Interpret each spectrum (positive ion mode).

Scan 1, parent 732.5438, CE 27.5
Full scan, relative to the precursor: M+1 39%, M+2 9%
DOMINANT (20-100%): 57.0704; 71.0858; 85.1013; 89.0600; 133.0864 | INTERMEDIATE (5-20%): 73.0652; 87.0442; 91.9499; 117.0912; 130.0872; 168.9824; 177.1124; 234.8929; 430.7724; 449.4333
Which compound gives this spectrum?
C36H78NO13+; most likely C36H74O13 as [M+NH4]+. No structure assigned. Class: Organooxygen compounds. Retention time: 182 s.
Structure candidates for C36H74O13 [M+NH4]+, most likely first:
  CCCCCCCCCCCCOCCOCCOCCOCCOCCOCCOCCOCCOCCOCCOCCOCCO (46%)
  none of these (54%)
Peak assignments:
  177.1124 C8H17O4+
  133.0864 C6H13O3+
  117.0912 C6H13O2+
  89.0600 C4H9O2+
  87.0442 C4H7O2+
  85.1013 C6H13+
  73.0652 C4H9O+
  71.0858 C5H11+
  57.0704 C4H9+

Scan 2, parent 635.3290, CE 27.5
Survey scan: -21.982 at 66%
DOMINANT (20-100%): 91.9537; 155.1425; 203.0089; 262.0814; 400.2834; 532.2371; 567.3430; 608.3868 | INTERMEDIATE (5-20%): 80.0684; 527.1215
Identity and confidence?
Ranked ion formulas (unconfirmed): C34H48N2NaO8+ 0.18. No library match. Retention time: 197 s.

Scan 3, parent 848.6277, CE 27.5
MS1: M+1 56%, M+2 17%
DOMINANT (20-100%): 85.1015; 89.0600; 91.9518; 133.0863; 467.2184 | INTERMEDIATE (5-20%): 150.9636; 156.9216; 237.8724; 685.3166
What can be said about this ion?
Formula: undetermined. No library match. Retention time: 229 s.

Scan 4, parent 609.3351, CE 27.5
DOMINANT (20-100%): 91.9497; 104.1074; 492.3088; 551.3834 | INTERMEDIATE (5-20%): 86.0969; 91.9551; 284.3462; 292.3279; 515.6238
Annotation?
Formula: undetermined. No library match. Retention time: 197 s.

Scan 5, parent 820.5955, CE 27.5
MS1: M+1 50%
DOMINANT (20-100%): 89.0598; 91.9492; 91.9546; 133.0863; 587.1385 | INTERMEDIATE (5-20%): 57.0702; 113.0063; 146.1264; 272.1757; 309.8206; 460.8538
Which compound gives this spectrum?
C40H86NO15+; most likely C40H82O15 as [M+NH4]+. No structure assigned. A better scan would help confirm this. Retention time: 183 s.
Structure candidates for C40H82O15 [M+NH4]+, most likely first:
  CCCCCCCCCCCCOCCOCCOCCOCCOCCOCCOCCOCCOCCOCCOCCOCCOCCOCCO (30%)
  none of these (70%)
Peak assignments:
  133.0863 C6H13O3+
  89.0598 C4H9O2+
  57.0702 C4H9+

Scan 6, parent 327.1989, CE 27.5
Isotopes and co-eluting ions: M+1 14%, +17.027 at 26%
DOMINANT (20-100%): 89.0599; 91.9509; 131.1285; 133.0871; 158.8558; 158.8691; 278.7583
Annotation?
Tentatively heptaethylene glycol, OCCOCCOCCOCCOCCOCCOCCO (C14H30O8, [M+H]+). Retention time: 74 s.
Structure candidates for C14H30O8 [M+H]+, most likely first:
  heptaethylene glycol, OCCOCCOCCOCCOCCOCCOCCO (62%)
  none of these (38%)
Peak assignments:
  133.0871 C6H13O3+
  89.0599 C4H9O2+

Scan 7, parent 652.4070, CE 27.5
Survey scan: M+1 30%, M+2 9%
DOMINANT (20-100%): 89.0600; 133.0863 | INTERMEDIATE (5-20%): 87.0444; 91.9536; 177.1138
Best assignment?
[M+NH4]+ of C28H58O15, probably HO-PEG14-OH, OCCOCCOCCOCCOCCOCCOCCOCCOCCOCCOCCOCCOCCOCCO. Class: Organooxygen compounds. Retention time: 81 s.
Structure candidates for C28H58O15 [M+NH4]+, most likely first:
  HO-PEG14-OH, OCCOCCOCCOCCOCCOCCOCCOCCOCCOCCOCCOCCOCCOCCO (84%)
  none of these (16%)
Peak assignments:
  177.1138 C8H17O4+ (piece *CCOCCOCCOCCO)
  133.0863 C6H13O3+ (piece *CCOCCOCCO)
  89.0600 C4H9O2+ (piece *CCOCCO)
  87.0444 C4H7O2+

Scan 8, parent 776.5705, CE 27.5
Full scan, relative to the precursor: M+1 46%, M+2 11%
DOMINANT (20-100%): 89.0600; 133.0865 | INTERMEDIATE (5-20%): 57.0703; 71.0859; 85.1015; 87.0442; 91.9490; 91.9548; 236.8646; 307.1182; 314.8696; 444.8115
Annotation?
C38H82NO14+; most likely C38H78O14 as [M+NH4]+. No structure assigned. Class: Organooxygen compounds. Retention time: 180 s.
Structure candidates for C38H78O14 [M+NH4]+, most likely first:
  CCCCCCCCCCCCOCCOCCOCCOCCOCCOCCOCCOCCOCCOCCOCCOCCOCCO (47%)
  none of these (53%)
Peak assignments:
  307.1182 C16H19O6+
  133.0865 C6H13O3+
  89.0600 C4H9O2+
  87.0442 C4H7O2+
  85.1015 C6H13+
  71.0859 C5H11+
  57.0703 C4H9+

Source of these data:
Acquired on: Thermo Q Exactive Orbitrap
Run type: blank
Title: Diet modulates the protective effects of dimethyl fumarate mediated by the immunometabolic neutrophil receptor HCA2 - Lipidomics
